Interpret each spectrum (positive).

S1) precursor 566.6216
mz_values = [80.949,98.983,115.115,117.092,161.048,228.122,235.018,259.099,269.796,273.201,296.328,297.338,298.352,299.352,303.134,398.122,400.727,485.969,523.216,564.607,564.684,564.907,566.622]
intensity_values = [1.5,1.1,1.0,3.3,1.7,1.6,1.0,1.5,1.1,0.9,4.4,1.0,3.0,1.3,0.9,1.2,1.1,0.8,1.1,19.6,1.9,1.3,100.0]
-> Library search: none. Candidate ion formulas, none certain: C38H80NO+, score 0.12. Retention 492 s.

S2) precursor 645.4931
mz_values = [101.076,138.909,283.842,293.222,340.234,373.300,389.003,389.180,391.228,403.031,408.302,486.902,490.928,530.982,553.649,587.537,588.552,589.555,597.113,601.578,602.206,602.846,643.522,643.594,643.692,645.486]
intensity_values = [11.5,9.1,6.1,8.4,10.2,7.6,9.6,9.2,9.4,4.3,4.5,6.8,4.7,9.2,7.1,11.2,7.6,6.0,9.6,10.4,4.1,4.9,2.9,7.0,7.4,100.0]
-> Tentative composition C34H70NaO9+. This ion alone may not settle the call. Retention 512 s.

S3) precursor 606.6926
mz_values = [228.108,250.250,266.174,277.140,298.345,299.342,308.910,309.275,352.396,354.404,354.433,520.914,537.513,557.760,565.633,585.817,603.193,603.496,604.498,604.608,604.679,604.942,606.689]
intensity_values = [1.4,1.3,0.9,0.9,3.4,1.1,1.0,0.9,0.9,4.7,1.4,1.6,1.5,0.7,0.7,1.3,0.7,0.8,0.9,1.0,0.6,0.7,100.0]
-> Tentative composition C42H88N+. This scan alone may not settle the call. Retention 525 s.

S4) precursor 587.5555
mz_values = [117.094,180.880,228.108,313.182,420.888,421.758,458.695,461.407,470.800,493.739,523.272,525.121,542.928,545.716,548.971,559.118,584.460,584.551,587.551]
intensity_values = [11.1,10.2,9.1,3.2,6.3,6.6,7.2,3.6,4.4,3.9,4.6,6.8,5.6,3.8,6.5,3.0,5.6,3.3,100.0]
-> Composition C36H72N2NaO2+; not identified further. This ion alone may not settle the call. Retention 509 s.

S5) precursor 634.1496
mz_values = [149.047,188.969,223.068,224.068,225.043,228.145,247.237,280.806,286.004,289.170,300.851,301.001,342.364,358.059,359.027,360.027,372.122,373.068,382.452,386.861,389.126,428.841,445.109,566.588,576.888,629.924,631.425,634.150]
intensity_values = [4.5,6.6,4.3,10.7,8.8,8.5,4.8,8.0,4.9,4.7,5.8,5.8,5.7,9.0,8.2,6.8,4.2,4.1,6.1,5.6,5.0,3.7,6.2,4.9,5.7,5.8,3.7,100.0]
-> Tentative composition C27H30NaO16+. The selected precursor is its M+1 isotope peak. Retention 495 s.

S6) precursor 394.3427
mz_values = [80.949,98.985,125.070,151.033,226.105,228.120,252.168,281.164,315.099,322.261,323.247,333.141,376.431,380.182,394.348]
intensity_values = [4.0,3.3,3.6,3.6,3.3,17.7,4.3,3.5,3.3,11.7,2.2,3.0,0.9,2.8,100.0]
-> Tentative composition C28H44N+. This scan alone may not settle the call. Retention 542 s.

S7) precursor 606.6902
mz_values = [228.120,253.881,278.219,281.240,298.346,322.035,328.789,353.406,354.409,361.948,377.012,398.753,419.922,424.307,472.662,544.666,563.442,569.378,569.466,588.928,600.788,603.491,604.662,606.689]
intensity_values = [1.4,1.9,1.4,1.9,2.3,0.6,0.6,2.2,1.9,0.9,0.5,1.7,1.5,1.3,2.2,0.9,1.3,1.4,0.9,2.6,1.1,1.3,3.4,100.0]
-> Tentative composition C42H88N+. This scan alone may not settle the call. Retention 491 s.

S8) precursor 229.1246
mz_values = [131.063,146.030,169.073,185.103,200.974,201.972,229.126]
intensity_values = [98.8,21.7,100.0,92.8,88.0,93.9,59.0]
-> Tentative composition C15H17O2+. Possibly formed in the source. Retention 508 s.

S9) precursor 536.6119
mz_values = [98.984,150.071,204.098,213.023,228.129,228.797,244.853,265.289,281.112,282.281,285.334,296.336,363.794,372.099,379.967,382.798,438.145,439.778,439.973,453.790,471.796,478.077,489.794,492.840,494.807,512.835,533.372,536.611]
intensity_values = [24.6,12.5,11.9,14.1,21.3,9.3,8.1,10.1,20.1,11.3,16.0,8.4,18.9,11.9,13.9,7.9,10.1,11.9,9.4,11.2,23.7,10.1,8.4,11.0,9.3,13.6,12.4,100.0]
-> Tentative composition C37H78N+. This scan alone may not settle the call. Some main peaks are unassigned, so the spectrum may be mixed. Retention 508 s.

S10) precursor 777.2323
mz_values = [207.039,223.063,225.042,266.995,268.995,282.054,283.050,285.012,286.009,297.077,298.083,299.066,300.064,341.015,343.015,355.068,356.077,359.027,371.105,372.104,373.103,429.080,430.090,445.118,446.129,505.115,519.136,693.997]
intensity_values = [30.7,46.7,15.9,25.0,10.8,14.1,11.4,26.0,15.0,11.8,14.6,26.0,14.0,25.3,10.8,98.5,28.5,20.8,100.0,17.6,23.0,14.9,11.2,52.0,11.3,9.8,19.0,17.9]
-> Reads as siloxane background ion. Estimated probability 0.95. Retention 546 s.

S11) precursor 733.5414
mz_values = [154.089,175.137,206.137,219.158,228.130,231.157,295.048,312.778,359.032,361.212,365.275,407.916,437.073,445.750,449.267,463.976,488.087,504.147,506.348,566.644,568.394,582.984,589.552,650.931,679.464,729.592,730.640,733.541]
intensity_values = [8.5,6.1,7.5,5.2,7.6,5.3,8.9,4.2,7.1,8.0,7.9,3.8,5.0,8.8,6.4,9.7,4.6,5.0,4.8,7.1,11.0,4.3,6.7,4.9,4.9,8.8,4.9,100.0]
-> Tentative composition C38H78NaO11+. This ion alone may not settle the call. Retention 509 s.

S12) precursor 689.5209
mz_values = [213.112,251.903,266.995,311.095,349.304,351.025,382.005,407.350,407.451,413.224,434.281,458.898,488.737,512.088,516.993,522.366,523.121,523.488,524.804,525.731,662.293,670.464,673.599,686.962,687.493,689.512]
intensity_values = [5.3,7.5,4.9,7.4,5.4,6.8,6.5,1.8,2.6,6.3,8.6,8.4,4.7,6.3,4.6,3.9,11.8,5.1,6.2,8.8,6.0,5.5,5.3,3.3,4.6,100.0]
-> Tentative composition C36H74NaO10+. This ion alone may not settle the call. Retention 511 s.

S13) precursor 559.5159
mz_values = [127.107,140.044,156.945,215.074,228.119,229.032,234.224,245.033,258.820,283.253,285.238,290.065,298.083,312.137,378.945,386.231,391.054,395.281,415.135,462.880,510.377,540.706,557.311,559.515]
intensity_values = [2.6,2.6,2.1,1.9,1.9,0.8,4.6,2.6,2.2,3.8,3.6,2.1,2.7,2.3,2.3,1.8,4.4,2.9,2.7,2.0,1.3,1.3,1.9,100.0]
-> Composition C34H68N2NaO2+; not identified further. This ion alone may not settle the call. Retention 530 s.

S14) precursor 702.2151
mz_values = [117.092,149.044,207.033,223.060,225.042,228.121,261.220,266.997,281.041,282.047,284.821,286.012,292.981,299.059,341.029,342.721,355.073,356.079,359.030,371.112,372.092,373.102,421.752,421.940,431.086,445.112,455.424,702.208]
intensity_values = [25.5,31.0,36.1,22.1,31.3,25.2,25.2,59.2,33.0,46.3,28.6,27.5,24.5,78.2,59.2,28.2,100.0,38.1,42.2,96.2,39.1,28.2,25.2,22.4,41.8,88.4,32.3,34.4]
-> Reads as siloxane background ion. This scan alone may not settle the call. Estimated probability 0.93. Retention 523 s.

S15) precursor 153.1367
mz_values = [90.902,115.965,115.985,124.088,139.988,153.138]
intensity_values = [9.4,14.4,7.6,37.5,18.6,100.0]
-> Tentative composition C9H17N2+. This scan alone may not settle the call. Retention 512 s.

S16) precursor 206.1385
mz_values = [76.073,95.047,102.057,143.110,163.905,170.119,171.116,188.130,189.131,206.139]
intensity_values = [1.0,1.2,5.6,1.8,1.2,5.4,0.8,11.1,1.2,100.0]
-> Tentatively Dexpanthenol, CC(C)(CO)C(O)C(=O)NCCCO (C9H19NO4, [M+H]+). This scan alone may not settle the call. Estimated probability 0.70. Retention 559 s.
Chance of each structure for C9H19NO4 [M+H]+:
- Dexpanthenol, CC(C)(CO)C(O)C(=O)NCCCO 0.70
- CC(O)CNC(=O)C(O)C(C)(C)CO (in silico) 0.04
- none of these 0.26
Peak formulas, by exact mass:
- 95.047 = C6H7O+
- 170.119 = C9H16NO2+ (2 H2O lost)
- 188.130 = C9H18NO3+ (H2O lost)
- 206.139 = C9H20NO4+ precursor

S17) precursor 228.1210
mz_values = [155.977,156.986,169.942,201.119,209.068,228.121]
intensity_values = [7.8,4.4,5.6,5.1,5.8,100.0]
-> Composition C9H19NNaO4+; not identified further. This ion alone may not settle the call. Retention 559 s.

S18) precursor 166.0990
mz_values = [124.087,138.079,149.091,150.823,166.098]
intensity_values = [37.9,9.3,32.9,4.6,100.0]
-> Tentative composition C8H12N3O+. This scan alone may not settle the call. Estimated probability 0.73. Retention 538 s.
Peak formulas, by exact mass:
- 124.087 = C6H10N3+ (C2H2O lost)
- 166.098 = C8H12N3O+ precursor

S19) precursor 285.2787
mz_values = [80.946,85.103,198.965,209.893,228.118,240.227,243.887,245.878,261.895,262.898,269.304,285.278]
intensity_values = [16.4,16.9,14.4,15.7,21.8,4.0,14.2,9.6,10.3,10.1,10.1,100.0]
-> Composition C18H37O2+; not identified further. This scan alone may not settle the call. Retention 492 s.

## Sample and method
MS platform: maXis
Run type: blank
Title: skin swabs
